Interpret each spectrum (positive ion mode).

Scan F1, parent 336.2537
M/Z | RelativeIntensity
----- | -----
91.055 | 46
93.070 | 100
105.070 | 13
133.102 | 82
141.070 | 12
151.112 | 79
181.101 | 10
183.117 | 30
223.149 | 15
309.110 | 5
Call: C20H34NO3+; most likely C20H30O3 as [M+NH4]+. No structure assigned. This scan alone may not settle the call. Confidence 0.82. Observed at 355 s.
Peak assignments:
  91.055 C7H7+
  93.070 C7H9+
  105.070 C8H9+
  133.102 C10H13+
  141.070 C11H9+
  151.112 C10H15O+
  181.101 C14H13+
  183.117 C14H15+
  223.149 C17H19+

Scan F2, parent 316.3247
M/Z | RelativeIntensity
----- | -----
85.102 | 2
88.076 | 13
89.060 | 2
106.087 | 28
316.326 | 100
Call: Fragments with one fitting formula: 106.087 C4H12NO2+, 89.060 C4H9O2+, 88.076 C4H10NO+, 85.102 C6H13+. Observed at 287 s.

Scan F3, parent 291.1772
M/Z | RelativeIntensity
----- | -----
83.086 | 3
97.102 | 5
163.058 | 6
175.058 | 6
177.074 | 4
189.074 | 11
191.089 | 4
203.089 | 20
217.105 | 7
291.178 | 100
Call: Best ion formula, uncertain: C18H27OS+. Confidence 0.90. Observed at 365 s.
Peak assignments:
  83.086 C6H11+
  97.102 C7H13+
  163.058 C10H11S+
  175.058 C11H11S+
  177.074 C11H13S+
  189.074 C12H13S+
  191.089 C12H15S+
  203.089 C13H15S+ (loss of C5H12O)
  217.105 C14H17S+ (loss of C4H10O)
  291.178 C18H27OS+ (precursor)

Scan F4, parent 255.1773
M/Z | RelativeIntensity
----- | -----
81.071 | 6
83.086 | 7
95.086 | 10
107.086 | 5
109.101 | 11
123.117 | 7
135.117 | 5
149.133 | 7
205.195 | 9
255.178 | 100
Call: Best ion formula, uncertain: C15H27OS+. Confidence 0.76. Observed at 342 s.
Peak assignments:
  81.071 C6H9+
  83.086 C6H11+
  95.086 C7H11+
  107.086 C8H11+
  109.101 C8H13+
  123.117 C9H15+
  135.117 C10H15+
  149.133 C11H17+
  205.195 C15H25+ (loss of H2OS)
  255.178 C15H27OS+ (precursor)

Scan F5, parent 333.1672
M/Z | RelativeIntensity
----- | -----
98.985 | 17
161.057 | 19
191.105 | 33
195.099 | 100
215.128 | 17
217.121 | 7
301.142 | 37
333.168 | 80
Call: C17H26NaO5+; most likely C17H26O5 as [M+Na]+. No structure assigned. Confidence 0.89. Observed at 309 s.
Peak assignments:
  161.057 C8H10NaO2+
  191.105 C10H16NaO2+
  195.099 C9H16NaO3+
  215.128 C11H19O4+
  217.121 C12H18NaO2+
  301.142 C16H22NaO4+ (loss of CH4O)
  333.168 C17H26NaO5+ (precursor)

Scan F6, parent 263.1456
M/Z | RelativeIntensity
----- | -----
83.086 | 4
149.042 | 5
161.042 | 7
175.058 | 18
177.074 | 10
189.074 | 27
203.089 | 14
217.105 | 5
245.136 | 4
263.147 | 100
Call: C16H23OS+; most likely C16H22OS as [M+H]+. No structure assigned. Confidence 0.80. Observed at 320 s.
Peak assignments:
  83.086 C6H11+
  149.042 C9H9S+
  161.042 C10H9S+
  175.058 C11H11S+ (loss of C5H12O)
  177.074 C11H13S+ (loss of C5H10O)
  189.074 C12H13S+ (loss of C4H10O)
  203.089 C13H15S+ (loss of C3H8O)
  217.105 C14H17S+ (loss of C2H6O)
  263.147 C16H23OS+ (precursor)
Candidates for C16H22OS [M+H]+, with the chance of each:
  0.11 CC1(C)CCCC2(C)c3ccccc3S(=O)CC12 (in silico)
  0.89 something else

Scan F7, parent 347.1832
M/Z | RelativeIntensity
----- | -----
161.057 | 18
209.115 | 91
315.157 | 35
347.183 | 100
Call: C18H28NaO5+; most likely C18H28O5 as [M+Na]+. No structure assigned. This scan alone may not settle the call. Confidence 0.73. Observed at 326 s.
Peak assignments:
  161.057 C8H10NaO2+
  209.115 C10H18NaO3+
  315.157 C17H24NaO4+ (loss of CH4O)
  347.183 C18H28NaO5+ (precursor)

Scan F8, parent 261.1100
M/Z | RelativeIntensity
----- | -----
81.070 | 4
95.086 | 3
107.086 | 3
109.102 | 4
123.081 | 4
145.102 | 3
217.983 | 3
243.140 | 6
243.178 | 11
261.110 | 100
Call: C13H18NaO4+; most likely C13H18O4 as [M+Na]+. No structure assigned. This scan alone may not settle the call. Confidence 0.83. Observed at 274 s.
Peak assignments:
  81.070 C6H9+
  95.086 C7H11+
  107.086 C8H11+
  109.102 C8H13+
  123.081 C8H11O+
  145.102 C11H13+
  261.110 C13H18NaO4+ (precursor)

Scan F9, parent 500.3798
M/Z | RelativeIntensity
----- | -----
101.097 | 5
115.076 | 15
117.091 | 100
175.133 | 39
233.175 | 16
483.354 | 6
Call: Tentatively PPG (8), CC(O)COC(C)COC(C)COC(C)COC(C)COC(C)COC(C)COC(C)CO (C24H50O9, [M+NH4]+). Likely class: Organooxygen compounds. Confidence 0.66. Observed at 270 s.
Peak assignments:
  101.097 C6H13O+
  115.076 C6H11O2+
  117.091 C6H13O2+
  175.133 C9H19O3+
  233.175 C12H25O4+
  483.354 C24H51O9+ (loss of NH3)
Candidates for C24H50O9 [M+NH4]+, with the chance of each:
  0.66 PPG (8), CC(O)COC(C)COC(C)COC(C)COC(C)COC(C)COC(C)COC(C)CO
  0.05 OCCCOCCCOCCCOCCCOCCCOCCCOCCCOCCCO
  0.04 CC(O)COC(C)COC(C)COC(C)COCC(C)OCC(C)OCC(C)OCC(C)O
  0.25 something else

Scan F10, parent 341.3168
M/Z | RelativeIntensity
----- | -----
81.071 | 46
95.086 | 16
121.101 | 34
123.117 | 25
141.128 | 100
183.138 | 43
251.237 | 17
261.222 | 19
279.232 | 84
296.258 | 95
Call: Fragments with one fitting formula: 123.117 C9H15+, 121.101 C9H13+, 95.086 C7H11+, 81.071 C6H9+. Observed at 363 s.

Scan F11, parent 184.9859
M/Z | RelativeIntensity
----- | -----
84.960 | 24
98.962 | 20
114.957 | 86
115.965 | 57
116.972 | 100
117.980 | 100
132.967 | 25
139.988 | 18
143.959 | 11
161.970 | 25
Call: Reads as inorganic or metal-containing ion. Confidence 0.80. Observed at 308 s.

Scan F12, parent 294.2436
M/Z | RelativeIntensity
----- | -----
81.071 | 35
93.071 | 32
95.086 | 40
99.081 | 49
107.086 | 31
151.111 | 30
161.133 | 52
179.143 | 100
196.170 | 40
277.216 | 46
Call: Tentatively the lipid FA 18:3;O amide (C18H31NO2, [M+H]+). Confidence 0.50. Observed at 337 s.
Peak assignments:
  81.071 C6H9+
  93.071 C7H9+
  95.086 C7H11+
  99.081 C6H11O+
  107.086 C8H11+
  161.133 C12H17+
  179.143 C12H19O+
  196.170 C12H22NO+ (loss of C6H10O)

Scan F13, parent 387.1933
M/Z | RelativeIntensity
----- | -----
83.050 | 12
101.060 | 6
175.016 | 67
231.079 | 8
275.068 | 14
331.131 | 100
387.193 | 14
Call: Best ion formula, uncertain: C21H27N2O5+. Confidence 0.75. Observed at 312 s.
Peak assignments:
  83.050 C5H7O+
  101.060 C5H9O2+
  275.068 C13H11N2O5+
  331.131 C17H19N2O5+ (loss of C4H8)
  387.193 C21H27N2O5+ (precursor)

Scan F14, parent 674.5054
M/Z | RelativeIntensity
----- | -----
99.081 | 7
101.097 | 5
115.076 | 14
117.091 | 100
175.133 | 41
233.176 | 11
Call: Likely PPG (11), CC(O)COC(C)COC(C)COC(C)COC(C)COC(C)COC(C)COC(C)COC(C)COC(C)COC(C)CO (C33H68O12, [M+NH4]+). Likely class: Organooxygen compounds. Confidence 0.71. Observed at 312 s.
Peak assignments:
  99.081 C6H11O+
  101.097 C6H13O+
  115.076 C6H11O2+
  117.091 C6H13O2+
  175.133 C9H19O3+
  233.176 C12H25O4+
Candidates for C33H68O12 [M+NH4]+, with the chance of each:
  0.71 PPG (11), CC(O)COC(C)COC(C)COC(C)COC(C)COC(C)COC(C)COC(C)COC(C)COC(C)COC(C)CO
  0.29 something else

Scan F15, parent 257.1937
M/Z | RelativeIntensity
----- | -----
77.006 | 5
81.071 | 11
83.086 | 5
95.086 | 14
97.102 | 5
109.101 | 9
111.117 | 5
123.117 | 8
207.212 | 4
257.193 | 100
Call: C15H29OS+; most likely C15H28OS as [M+H]+. No structure assigned. Confidence 0.89. Observed at 358 s.
Peak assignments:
  77.006 C2H5OS+
  81.071 C6H9+
  83.086 C6H11+
  95.086 C7H11+
  97.102 C7H13+
  109.101 C8H13+
  111.117 C8H15+
  123.117 C9H15+
  207.212 C15H27+ (loss of H2OS)
  257.193 C15H29OS+ (precursor)

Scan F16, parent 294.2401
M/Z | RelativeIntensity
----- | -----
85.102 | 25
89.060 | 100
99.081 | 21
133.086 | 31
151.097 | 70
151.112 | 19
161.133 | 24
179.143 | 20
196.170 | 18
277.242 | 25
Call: Fragments with one fitting formula: 133.086 C6H13O3+, 99.081 C6H11O+, 89.060 C4H9O2+, 85.102 C6H13+. Observed at 339 s.

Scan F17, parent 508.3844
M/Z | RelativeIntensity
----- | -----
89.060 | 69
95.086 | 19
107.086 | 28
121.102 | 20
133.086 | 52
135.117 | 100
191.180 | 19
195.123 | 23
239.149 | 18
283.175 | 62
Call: C26H54NO8+; most likely C26H50O8 as [M+NH4]+. No structure assigned. Confidence 0.77. Observed at 319 s.
Peak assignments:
  89.060 C4H9O2+
  95.086 C7H11+
  107.086 C8H11+
  121.102 C9H13+
  133.086 C6H13O3+
  135.117 C10H15+
  191.180 C14H23+
  195.123 C8H19O5+
  283.175 C12H27O7+

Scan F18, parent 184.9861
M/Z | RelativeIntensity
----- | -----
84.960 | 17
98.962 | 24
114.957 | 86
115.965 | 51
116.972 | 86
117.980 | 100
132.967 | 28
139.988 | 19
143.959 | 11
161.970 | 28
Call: Reads as inorganic or metal-containing ion. Confidence 0.80. Observed at 348 s.

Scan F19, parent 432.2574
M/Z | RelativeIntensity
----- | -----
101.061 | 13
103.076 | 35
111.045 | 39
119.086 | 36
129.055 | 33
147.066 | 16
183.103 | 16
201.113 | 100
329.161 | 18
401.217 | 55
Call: Best ion formula, uncertain: C21H38NO8+. Confidence 0.69. Observed at 315 s.
Peak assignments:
  101.061 C5H9O2+
  103.076 C5H11O2+
  111.045 C6H7O2+
  119.086 C9H11+
  129.055 C6H9O3+
  147.066 C6H11O4+
  183.103 C10H15O3+
  201.113 C10H17O4+
  329.161 C16H25O7+
  401.217 C20H33O8+ (loss of CH5N)

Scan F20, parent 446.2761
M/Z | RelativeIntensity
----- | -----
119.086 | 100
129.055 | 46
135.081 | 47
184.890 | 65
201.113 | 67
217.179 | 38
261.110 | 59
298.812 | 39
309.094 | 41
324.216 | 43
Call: Best ion formula, uncertain: C22H40NO8+. This scan alone may not settle the call. Observed at 321 s.

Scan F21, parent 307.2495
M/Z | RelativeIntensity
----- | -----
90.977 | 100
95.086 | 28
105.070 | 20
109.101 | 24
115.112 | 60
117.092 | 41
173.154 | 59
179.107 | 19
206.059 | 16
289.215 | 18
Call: C16H35O5+; most likely C16H34O5 as [M+H]+. No structure assigned. This scan alone may not settle the call. Confidence 0.85. Observed at 304 s.
Peak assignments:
  95.086 C7H11+
  105.070 C8H9+
  109.101 C8H13+
  115.112 C7H15O+
  117.092 C6H13O2+
  173.154 C10H21O2+
Candidates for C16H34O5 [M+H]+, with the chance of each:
  0.08 CCCCOCC(C)OCC(C)OCC(C)OCC(C)O
  0.03 2-[2-[2-(2-butoxypropoxy)propoxy]propoxy]propan-1-ol, CCCCOC(C)COC(C)COC(C)COC(C)CO
  0.89 something else

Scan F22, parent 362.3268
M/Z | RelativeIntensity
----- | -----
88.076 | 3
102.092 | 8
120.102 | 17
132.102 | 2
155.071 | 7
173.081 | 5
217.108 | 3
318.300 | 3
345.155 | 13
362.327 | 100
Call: C20H44NO4+; most likely C20H44NO4 as [M]+. No structure assigned. Observed at 272 s.

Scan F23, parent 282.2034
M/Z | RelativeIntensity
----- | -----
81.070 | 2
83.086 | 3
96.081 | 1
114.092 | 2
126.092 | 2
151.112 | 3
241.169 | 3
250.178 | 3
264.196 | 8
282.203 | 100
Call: Neutral losses: CH4O to 250.178. Fragments with one fitting formula: 114.092 C6H12NO+, 83.086 C6H11+, 81.070 C6H9+. Observed at 289 s.

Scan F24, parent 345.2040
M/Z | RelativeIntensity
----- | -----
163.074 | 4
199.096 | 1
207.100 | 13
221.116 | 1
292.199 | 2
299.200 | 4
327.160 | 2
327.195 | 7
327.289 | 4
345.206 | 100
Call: Best ion formula, uncertain: C19H30NaO4+. Confidence 0.80. Observed at 285 s.
Peak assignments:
  163.074 C8H12NaO2+
  199.096 C8H16NaO4+
  207.100 C10H16NaO3+
  221.116 C11H18NaO3+
  299.200 C18H28NaO2+ (loss of CH2O2)
  327.195 C19H28NaO3+ (loss of H2O)
  345.206 C19H30NaO4+ (precursor)

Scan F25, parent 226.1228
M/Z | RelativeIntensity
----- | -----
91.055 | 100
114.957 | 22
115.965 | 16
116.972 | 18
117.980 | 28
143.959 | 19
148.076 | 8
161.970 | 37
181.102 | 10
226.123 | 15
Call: Ion formula C15H16NO+; adduct and structure open. Some main peaks are unassigned, so the spectrum may be mixed. Observed at 302 s.

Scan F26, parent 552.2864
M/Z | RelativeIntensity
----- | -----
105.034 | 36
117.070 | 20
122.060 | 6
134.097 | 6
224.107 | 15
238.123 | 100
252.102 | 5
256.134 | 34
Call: C34H38N3O4+; most likely C34H34N2O4 as [M+NH4]+. No structure assigned. Confidence 0.85. Observed at 359 s.
Peak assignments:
  105.034 C7H5O+
  117.070 C9H9+
  122.060 C7H8NO+
  134.097 C9H12N+
  224.107 C15H14NO+
  238.123 C16H16NO+
  252.102 C16H14NO2+
  256.134 C16H18NO2+
Candidates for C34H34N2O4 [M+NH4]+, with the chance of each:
  0.14 O=C(NC(COC(=O)C(CCCc1ccccc1)NC(=O)c1ccccc1)Cc1ccccc1)c1ccccc1 (in silico)
  0.86 something else

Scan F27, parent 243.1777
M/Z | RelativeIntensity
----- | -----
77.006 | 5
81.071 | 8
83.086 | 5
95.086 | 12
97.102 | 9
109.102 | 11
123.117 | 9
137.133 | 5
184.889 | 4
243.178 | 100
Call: C14H27OS+; most likely C14H26OS as [M+H]+. No structure assigned. Confidence 0.77. Observed at 327 s.
Peak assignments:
  77.006 C2H5OS+
  81.071 C6H9+
  83.086 C6H11+
  95.086 C7H11+
  97.102 C7H13+
  109.102 C8H13+
  123.117 C9H15+
  137.133 C10H17+
  243.178 C14H27OS+ (precursor)

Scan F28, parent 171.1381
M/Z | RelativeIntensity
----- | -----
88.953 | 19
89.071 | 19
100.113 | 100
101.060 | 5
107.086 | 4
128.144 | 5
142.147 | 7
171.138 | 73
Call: C10H19O2+; most likely C10H18O2 as [M+H]+. No structure assigned. Some main peaks are unassigned, so the spectrum may be mixed. Observed at 292 s.

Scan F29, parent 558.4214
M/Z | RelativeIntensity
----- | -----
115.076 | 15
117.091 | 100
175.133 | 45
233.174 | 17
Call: Tentatively PPG (9), CC(O)COC(C)COC(C)COC(C)COC(C)COC(C)COC(C)COC(C)COC(C)CO (C27H56O10, [M+NH4]+). Likely class: Organooxygen compounds. Confidence 0.56. Observed at 284 s.
Peak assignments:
  115.076 C6H11O2+
  117.091 C6H13O2+
  175.133 C9H19O3+
Candidates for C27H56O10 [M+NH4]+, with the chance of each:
  0.56 PPG (9), CC(O)COC(C)COC(C)COC(C)COC(C)COC(C)COC(C)COC(C)COC(C)CO
  0.44 something else

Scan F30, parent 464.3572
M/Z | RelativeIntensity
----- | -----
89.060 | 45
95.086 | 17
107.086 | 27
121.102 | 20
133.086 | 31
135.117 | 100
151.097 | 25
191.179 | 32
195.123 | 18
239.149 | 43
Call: Fragments with one fitting formula: 135.117 C10H15+, 133.086 C6H13O3+, 121.102 C9H13+, 107.086 C8H11+, 95.086 C7H11+, 89.060 C4H9O2+. Formula candidates: C24H50NO7+ 0.29. Observed at 319 s.

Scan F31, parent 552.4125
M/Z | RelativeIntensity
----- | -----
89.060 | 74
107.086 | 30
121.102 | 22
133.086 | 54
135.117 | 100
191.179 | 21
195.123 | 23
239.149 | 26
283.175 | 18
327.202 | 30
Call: Best ion formula, uncertain: C28H58NO9+. Confidence 0.64. Observed at 319 s.
Peak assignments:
  89.060 C4H9O2+
  107.086 C8H11+
  121.102 C9H13+
  133.086 C6H13O3+
  135.117 C10H15+
  191.179 C14H23+
  195.123 C8H19O5+
  239.149 C10H23O6+
  283.175 C12H27O7+
  327.202 C14H31O8+

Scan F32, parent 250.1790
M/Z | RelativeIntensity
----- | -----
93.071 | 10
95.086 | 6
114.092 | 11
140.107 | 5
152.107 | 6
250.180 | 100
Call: C13H25NNaO2+; most likely C13H25NO2 as [M+Na]+. No structure assigned. This ion alone may not settle the call. Confidence 0.73. Observed at 286 s.
Peak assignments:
  93.071 C7H9+
  95.086 C7H11+
  114.092 C6H12NO+
  140.107 C8H14NO+
  152.107 C9H14NO+ (loss of C4H11NaO)
  250.180 C13H25NNaO2+ (precursor)

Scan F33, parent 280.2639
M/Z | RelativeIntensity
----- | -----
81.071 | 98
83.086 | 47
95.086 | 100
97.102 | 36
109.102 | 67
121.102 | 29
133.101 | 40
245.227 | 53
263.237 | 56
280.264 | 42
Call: Probably FA 18:2 amide, C18H33NO, as [M+H]+. Confidence 0.79. Observed at 349 s.
Peak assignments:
  81.071 C6H9+
  83.086 C6H11+
  95.086 C7H11+
  97.102 C7H13+
  109.102 C8H13+
  121.102 C9H13+
  133.101 C10H13+
  245.227 C18H29+ (loss of H2O + NH3)
  263.237 C18H31O+ (loss of NH3)
  280.264 C18H34NO+ (precursor)

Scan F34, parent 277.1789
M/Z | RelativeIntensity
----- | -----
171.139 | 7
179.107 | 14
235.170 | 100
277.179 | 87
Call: Neutral losses: C2H2O to 235.170. Fragments with one fitting formula: 171.139 C10H19O2+. Observed at 299 s.

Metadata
Mass spectrometer: Q Exactive
Run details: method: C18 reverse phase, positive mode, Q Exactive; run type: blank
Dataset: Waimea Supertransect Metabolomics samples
